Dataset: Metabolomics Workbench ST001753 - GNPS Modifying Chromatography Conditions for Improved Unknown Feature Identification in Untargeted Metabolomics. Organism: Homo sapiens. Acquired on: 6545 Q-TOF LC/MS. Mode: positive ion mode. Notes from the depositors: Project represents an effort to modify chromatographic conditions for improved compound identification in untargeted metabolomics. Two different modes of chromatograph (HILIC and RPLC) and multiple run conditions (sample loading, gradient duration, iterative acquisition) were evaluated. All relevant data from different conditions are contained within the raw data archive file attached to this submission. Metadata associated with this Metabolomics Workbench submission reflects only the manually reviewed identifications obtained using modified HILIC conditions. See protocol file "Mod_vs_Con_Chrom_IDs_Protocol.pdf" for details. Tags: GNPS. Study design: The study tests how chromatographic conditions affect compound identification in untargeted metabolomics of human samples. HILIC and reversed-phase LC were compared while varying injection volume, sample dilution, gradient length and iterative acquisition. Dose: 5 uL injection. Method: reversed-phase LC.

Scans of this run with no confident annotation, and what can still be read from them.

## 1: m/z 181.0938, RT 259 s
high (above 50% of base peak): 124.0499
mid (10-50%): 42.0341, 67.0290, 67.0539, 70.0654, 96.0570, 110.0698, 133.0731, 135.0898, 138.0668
By mass alone: 70.0654 C4H8N+, 67.0539 C5H7+, 42.0341 C2H4N+. Often a marker: 70.0654 (proline immonium); isomers are possible.

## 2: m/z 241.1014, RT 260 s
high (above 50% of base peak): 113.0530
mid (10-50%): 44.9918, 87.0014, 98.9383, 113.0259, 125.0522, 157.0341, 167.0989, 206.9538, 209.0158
No annotation.

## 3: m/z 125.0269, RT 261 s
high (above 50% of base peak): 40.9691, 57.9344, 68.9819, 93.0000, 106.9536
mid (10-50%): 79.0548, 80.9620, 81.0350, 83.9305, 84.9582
Likely formula C3H8O3S ([M+H]+, ion C3H9O3S+). Much of the strong signal is not assigned to this ion.

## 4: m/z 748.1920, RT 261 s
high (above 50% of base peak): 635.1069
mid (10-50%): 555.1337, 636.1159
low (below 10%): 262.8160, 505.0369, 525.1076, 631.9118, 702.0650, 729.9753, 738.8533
Tentative formulas, best first: C37H34NO16+ (63% of fragment height).

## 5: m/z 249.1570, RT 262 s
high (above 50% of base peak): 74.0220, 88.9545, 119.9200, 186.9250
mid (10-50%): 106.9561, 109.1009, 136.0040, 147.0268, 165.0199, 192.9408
By mass alone: 109.1009 C8H13+.

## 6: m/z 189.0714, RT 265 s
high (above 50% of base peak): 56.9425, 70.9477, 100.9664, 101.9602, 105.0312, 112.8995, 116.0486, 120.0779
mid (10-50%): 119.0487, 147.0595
Neutral losses: C2H2O to 147.0595.

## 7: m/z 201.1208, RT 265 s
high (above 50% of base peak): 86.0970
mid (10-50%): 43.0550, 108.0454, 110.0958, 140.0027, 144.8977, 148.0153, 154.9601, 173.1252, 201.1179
Neutral losses: CO to 173.1252. By mass alone: 110.0958 C7H12N+, 86.0970 C5H12N+, 43.0550 C3H7+. Often a marker: 86.0970 (leucine or isoleucine immonium); isomers are possible.

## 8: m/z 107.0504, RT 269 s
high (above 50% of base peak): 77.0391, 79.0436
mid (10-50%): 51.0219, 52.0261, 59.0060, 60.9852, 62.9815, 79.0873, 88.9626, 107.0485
Neutral losses: CH2O to 77.0391. By mass alone: 77.0391 C6H5+.

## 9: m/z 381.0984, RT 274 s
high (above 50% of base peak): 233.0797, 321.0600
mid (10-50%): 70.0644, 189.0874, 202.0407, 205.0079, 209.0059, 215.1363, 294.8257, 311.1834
Tentative formulas, best first: C19H17ClF3N2O+ (73% of fragment height); C18H17F3N2O2P+ (72% of fragment height). By mass alone: 70.0644 C4H8N+. Often a marker: 70.0644 (proline immonium); isomers are possible.

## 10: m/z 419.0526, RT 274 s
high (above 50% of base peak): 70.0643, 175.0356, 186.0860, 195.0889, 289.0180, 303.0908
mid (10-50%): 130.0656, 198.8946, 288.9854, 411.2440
Tentative formulas, best first: C13H17N4O8P2+ (68% of fragment height). By mass alone: 130.0656 C9H8N+, 70.0643 C4H8N+. Often a marker: 130.0656 (indole methylene), 70.0643 (proline immonium); isomers are possible.

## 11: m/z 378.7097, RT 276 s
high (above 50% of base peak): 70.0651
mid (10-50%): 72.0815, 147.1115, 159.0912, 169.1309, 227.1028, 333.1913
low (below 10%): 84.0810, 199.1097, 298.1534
By mass alone: 159.0912 C10H11N2+, 147.1115 C6H15N2O2+, 84.0810 C5H10N+, 72.0815 C4H10N+, 70.0651 C4H8N+. Often a marker: 70.0651 (proline immonium); isomers are possible.

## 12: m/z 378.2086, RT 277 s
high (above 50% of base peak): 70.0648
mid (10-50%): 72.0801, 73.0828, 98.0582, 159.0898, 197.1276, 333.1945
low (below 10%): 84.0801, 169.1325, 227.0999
By mass alone: 84.0801 C5H10N+, 72.0801 C4H10N+, 70.0648 C4H8N+. Often a marker: 70.0648 (proline immonium); isomers are possible.

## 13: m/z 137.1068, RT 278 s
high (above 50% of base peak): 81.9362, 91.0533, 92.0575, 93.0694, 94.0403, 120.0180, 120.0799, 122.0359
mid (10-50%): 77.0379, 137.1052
Likely formula C8H12N2 ([M+H]+, ion C8H13N2+).

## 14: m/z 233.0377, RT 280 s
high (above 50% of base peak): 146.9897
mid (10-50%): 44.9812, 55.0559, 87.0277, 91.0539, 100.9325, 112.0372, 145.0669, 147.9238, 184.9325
By mass alone: 91.0539 C7H7+. Often a marker: 91.0539 (benzyl or tropylium); isomers are possible.

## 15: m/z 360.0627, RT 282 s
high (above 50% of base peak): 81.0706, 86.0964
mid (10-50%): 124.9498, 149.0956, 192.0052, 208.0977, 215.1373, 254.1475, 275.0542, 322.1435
By mass alone: 86.0964 C5H12N+, 81.0706 C6H9+. Often a marker: 86.0964 (leucine or isoleucine immonium); isomers are possible.

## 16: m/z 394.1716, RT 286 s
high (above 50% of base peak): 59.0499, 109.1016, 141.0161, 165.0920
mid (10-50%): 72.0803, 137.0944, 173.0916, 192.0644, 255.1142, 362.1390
By mass alone: 165.0920 C10H13O2+, 109.1016 C8H13+, 72.0803 C4H10N+, 59.0499 C3H7O+.

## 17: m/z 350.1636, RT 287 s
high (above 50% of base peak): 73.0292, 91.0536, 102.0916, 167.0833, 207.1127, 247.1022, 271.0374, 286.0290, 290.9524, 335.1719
By mass alone: 91.0536 C7H7+, 73.0292 C3H5O2+. Often a marker: 91.0536 (benzyl or tropylium); isomers are possible.

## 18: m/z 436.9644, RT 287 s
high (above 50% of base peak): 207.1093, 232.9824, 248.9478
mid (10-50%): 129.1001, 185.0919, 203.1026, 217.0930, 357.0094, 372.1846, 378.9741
No annotation.

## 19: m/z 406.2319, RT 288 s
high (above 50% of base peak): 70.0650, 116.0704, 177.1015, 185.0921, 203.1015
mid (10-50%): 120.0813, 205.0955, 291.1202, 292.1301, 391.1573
By mass alone: 120.0813 C8H10N+, 116.0704 C5H10NO2+, 70.0650 C4H8N+. Often a marker: 120.0813 (phenylalanine immonium), 70.0650 (proline immonium); isomers are possible.

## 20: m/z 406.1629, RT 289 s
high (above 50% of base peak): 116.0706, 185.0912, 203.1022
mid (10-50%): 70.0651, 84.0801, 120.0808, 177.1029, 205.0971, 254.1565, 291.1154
By mass alone: 120.0808 C8H10N+, 116.0706 C5H10NO2+, 84.0801 C5H10N+, 70.0651 C4H8N+. Often a marker: 120.0808 (phenylalanine immonium), 84.0801 (lysine or pipecolate immonium), 70.0651 (proline immonium); isomers are possible.

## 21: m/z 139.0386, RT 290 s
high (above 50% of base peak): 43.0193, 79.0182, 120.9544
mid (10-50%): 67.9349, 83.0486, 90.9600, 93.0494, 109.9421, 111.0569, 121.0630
Fragment formulas: 83.0486 C5H7O+, 79.0182 C5H3O+. Tentative composition C7H7O3+. Much of the strong signal is not assigned to this ion.

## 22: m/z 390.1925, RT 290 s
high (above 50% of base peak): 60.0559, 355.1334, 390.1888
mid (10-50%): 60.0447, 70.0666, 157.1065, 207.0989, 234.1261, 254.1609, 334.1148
By mass alone: 60.0447 C2H6NO+.

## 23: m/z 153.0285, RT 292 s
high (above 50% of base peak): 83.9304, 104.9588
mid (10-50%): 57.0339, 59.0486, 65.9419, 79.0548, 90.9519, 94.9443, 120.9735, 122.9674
By mass alone: 57.0339 C3H5O+.

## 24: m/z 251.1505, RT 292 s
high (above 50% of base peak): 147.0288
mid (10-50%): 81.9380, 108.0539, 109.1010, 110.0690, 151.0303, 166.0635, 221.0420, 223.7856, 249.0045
By mass alone: 109.1010 C8H13+.

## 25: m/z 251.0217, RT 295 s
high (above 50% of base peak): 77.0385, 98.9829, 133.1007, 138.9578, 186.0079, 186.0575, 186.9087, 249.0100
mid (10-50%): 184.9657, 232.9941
By mass alone: 77.0385 C6H5+.

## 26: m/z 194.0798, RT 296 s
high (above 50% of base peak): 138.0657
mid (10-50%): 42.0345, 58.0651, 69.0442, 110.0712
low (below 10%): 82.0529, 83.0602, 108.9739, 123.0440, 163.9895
Tentative composition C10H12NO3+. This spectrum alone may not be enough to confirm it. Much of the strong signal is not assigned to this ion.

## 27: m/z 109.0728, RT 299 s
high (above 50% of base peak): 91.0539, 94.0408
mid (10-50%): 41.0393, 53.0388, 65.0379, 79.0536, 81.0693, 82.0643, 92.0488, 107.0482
By mass alone: 41.0393 C3H5+.

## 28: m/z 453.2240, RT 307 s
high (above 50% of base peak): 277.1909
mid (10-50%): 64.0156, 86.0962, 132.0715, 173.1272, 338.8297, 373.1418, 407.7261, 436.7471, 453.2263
Neutral losses: C6H8O6 to 277.1909. By mass alone: 86.0962 C5H12N+. Often a marker: 86.0962 (leucine or isoleucine immonium); isomers are possible.

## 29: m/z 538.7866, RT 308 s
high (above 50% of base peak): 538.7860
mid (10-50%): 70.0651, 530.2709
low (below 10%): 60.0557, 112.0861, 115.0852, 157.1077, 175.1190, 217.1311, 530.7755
By mass alone: 70.0651 C4H8N+. Often a marker: 70.0651 (proline immonium); isomers are possible.

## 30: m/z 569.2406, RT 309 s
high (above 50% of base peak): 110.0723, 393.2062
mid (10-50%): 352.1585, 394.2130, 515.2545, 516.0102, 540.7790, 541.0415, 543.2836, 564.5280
Neutral losses: C6H8O6 to 393.2062.
